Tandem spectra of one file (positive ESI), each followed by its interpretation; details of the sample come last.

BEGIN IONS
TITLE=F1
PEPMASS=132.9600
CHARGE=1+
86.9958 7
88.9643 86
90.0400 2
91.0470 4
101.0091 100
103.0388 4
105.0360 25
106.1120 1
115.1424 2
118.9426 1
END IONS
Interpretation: Likely inorganic or metal-containing ion. This scan alone may not settle the call. Eluted at 692 s.

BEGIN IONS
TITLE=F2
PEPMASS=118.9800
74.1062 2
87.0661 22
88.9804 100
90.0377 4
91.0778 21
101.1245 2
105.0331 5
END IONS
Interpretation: Likely inorganic or metal-containing ion. This scan alone may not settle the call. Eluted at 691 s.

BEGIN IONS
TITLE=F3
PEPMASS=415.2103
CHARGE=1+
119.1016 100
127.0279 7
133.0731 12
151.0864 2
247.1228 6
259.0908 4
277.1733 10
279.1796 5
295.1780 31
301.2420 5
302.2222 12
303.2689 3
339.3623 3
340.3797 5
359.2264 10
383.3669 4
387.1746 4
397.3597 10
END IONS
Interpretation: Best ion formula, uncertain: C24H31O6+. This scan alone may not settle the call. Much of the strong signal is not assigned to this ion. Eluted at 689 s.

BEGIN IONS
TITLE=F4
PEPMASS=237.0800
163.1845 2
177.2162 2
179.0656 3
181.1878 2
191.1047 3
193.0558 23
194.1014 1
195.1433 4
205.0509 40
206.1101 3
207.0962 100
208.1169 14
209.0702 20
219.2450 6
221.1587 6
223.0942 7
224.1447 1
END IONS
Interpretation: Likely siloxane background ion. This scan alone may not settle the call. Eluted at 688 s.

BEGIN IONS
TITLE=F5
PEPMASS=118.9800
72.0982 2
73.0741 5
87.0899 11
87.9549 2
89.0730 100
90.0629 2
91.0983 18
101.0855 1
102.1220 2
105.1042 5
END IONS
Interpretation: Likely inorganic or metal-containing ion. This scan alone may not settle the call. Eluted at 692 s.

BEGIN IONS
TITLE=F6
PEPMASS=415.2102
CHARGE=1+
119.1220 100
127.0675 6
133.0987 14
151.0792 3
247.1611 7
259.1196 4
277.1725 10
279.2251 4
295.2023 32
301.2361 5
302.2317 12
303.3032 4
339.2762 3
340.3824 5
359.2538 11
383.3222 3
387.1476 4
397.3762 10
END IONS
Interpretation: Best ion formula, uncertain: C24H31O6+. This scan alone may not settle the call. Much of the strong signal is not assigned to this ion. Eluted at 690 s.

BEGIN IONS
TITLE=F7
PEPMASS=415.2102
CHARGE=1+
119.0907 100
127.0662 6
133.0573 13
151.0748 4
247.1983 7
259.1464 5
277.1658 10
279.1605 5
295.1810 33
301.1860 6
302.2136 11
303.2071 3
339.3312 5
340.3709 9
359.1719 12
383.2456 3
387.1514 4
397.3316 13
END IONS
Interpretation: Best ion formula, uncertain: C24H31O6+. This scan alone may not settle the call. Eluted at 693 s.

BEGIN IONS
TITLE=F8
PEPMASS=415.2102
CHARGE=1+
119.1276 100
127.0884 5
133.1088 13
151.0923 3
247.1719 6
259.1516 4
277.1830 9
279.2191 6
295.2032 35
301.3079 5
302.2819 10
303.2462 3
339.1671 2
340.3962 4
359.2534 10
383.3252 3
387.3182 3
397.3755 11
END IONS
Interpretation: Best ion formula, uncertain: C24H31O6+. This scan alone may not settle the call. Much of the strong signal is not assigned to this ion. Eluted at 691 s.

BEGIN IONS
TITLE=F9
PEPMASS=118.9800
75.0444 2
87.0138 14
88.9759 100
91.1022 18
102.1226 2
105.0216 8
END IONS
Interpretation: Likely inorganic or metal-containing ion. This scan alone may not settle the call. Eluted at 690 s.

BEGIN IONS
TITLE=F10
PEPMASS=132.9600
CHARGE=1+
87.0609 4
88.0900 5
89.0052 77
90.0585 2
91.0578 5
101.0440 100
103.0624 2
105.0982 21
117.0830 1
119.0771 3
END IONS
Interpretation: Likely inorganic or metal-containing ion. This scan alone may not settle the call. Eluted at 694 s.

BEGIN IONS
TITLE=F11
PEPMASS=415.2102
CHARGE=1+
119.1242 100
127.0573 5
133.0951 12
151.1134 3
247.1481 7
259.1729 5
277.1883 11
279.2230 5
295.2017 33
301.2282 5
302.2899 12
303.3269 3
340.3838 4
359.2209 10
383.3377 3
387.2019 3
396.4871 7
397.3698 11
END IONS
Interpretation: Best ion formula, uncertain: C24H31O6+. This scan alone may not settle the call. Much of the strong signal is not assigned to this ion. Eluted at 692 s.

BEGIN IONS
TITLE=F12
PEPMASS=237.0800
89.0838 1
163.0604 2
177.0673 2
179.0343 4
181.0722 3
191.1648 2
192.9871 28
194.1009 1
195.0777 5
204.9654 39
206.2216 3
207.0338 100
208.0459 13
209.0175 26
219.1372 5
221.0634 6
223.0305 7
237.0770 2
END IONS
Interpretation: Likely siloxane background ion. This scan alone may not settle the call. Eluted at 690 s.

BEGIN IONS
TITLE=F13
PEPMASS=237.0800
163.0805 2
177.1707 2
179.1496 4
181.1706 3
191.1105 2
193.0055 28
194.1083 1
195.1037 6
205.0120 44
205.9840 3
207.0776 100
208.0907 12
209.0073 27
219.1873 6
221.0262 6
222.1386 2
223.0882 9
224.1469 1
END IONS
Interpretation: Likely siloxane background ion. This scan alone may not settle the call. Eluted at 691 s.

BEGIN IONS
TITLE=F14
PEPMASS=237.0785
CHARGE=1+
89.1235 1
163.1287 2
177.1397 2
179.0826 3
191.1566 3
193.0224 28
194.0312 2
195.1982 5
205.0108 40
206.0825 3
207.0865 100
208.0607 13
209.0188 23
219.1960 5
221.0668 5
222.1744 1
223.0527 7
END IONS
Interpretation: Likely siloxane background ion. This scan alone may not settle the call. Eluted at 689 s.

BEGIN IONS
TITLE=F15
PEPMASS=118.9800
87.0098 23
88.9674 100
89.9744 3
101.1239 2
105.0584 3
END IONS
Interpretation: Likely inorganic or metal-containing ion. This scan alone may not settle the call. Eluted at 689 s.

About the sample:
Source: Homo sapiens
Acquired on: LTQ Orbitrap Velos (Thermo Scientific)
Run details: material: maternal plasma
Dataset: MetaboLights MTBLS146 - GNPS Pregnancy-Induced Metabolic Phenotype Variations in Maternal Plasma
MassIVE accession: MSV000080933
